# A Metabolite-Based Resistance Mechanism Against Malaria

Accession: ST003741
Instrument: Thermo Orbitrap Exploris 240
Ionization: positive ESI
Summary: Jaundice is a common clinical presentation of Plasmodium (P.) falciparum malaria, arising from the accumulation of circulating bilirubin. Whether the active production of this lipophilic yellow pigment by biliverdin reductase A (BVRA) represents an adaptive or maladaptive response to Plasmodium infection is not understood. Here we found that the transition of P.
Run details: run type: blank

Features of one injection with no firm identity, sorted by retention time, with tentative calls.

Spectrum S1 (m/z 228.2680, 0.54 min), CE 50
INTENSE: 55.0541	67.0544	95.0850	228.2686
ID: Best ion formula, uncertain: C15H34N+. The spectrum may be mixed.

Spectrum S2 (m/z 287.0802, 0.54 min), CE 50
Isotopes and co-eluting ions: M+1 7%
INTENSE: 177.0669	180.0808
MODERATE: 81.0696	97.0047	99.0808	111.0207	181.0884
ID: Fragments: 177.0669 C7H14O3P+, 99.0808 C6H11O+, 81.0696 C6H9+. Likely formula C9H20O6P2 ([M+H]+, ion C9H21O6P2+).
Ranked candidates for C9H20O6P2 [M+H]+: CCC1(COP(C)(=O)OC)COP(C)(=O)OC1: 38%; other: 62%

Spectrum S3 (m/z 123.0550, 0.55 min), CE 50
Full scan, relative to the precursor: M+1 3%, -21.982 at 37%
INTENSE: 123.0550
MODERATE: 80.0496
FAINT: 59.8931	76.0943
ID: Losses from the precursor: HNCO to 80.0496. [M+H]+ of C6H6N2O; a weak lead is Nicotinamide, NC(=O)c1cccnc1 or something close to it.
Ranked candidates: Nicotinamide, NC(=O)c1cccnc1 as [M+H]+: 28%; Isonicotinamide, NC(=O)c1ccncc1 as [M+H]+: 18%; pyridin-1-ium-1-carboxamide, NC(=O)[n+]1ccccc1 as [M]+: 6%; other: 48%

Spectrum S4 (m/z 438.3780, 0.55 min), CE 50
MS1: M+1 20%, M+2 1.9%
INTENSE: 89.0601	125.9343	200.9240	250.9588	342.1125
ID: Best ion formula, uncertain: C23H52NO6+. A better scan would help confirm this. Some main peaks are unassigned, so the spectrum may be mixed.

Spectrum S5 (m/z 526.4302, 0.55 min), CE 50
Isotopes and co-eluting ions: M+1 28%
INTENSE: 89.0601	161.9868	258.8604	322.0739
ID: Best ion formula, uncertain: C27H60NO8+. A better scan would help confirm this. Some main peaks are unassigned, so the spectrum may be mixed.

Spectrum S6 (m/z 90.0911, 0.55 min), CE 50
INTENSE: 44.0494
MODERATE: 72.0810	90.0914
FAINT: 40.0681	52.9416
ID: Losses from the precursor: C2H6O to 44.0494. Main product ions: 72.0810 C4H10N+, 44.0494 C2H6N+. Likely formula C4H11NO ([M+H]+, ion C4H12NO+). Likely class: Organonitrogen compounds. The spectrum may be mixed.
Ranked candidates for C4H11NO [M+H]+: Dimethylethanolamine, CN(C)CCO: 34%; other: 66%

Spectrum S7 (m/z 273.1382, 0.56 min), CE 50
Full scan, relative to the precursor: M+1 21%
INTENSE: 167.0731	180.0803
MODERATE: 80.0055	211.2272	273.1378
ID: Best ion formula, uncertain: C19H17N2+.
Ranked candidates for C19H16N2 [M+H]+: N,N'-diphenylbenzenecarboximidamide, c1ccc(N=C(Nc2ccccc2)c2ccccc2)cc1: 18%; N-(benzhydrylideneamino)aniline, c1ccc(NN=C(c2ccccc2)c2ccccc2)cc1: 3%; other: 79%

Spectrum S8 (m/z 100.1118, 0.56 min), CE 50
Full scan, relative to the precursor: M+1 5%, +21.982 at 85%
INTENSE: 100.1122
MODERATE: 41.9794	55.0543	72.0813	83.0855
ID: Losses from the precursor: NH3 to 83.0855, C2H4 to 72.0813, C2H7N to 55.0543. Peaks explained: 83.0855 C6H11+, 72.0813 C4H10N+, 55.0543 C4H7+. Likely formula C6H13N ([M+H]+, ion C6H14N+). Likely class: Organonitrogen compounds.
Ranked candidates for C6H13N [M+H]+: Cyclohexylamine, NC1CCCCC1: 26%; 1,2-dimethylcyclobutan-1-amine, CC1CCC1(C)N: 11%; other: 63%

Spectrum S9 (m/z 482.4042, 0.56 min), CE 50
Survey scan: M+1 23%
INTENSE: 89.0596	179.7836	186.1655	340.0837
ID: Ion formula C25H56NO7+; adduct and structure open. A better scan would help confirm this. Some main peaks are unassigned, so the spectrum may be mixed.

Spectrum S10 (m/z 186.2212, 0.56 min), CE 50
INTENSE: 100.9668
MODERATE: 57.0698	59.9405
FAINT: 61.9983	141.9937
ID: Best ion formula, uncertain: C12H28N+. Some main peaks are unassigned, so the spectrum may be mixed. The spectrum may be mixed.

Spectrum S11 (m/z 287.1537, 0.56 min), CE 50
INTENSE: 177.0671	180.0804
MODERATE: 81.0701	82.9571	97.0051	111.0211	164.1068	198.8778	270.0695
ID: No confident formula. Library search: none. The spectrum may be mixed.

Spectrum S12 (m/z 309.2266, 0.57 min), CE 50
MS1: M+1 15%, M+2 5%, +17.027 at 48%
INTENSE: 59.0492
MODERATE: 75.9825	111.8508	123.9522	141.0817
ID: Best ion formula, uncertain: C15H33O6+. Some main peaks are unassigned, so the spectrum may be mixed.

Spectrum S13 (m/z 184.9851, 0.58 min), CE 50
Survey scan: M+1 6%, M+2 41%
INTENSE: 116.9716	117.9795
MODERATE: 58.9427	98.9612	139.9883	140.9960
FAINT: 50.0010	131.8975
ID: Reads as inorganic or metal-containing ion.

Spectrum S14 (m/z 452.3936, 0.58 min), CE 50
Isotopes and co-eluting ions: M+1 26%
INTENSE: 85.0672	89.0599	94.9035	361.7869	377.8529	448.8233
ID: Best ion formula, uncertain: C24H54NO6+. A better scan would help confirm this. Some main peaks are unassigned, so the spectrum may be mixed.

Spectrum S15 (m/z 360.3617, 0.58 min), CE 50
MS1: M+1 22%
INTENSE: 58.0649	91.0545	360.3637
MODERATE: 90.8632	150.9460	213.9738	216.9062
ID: Main product ions: 91.0545 C7H7+, 58.0649 C3H8N+. [M]+ of C25H46N; a weak lead is Cetalkonium, CCCCCCCCCCCCCCCC[N+](C)(C)Cc1ccccc1 or something close to it.
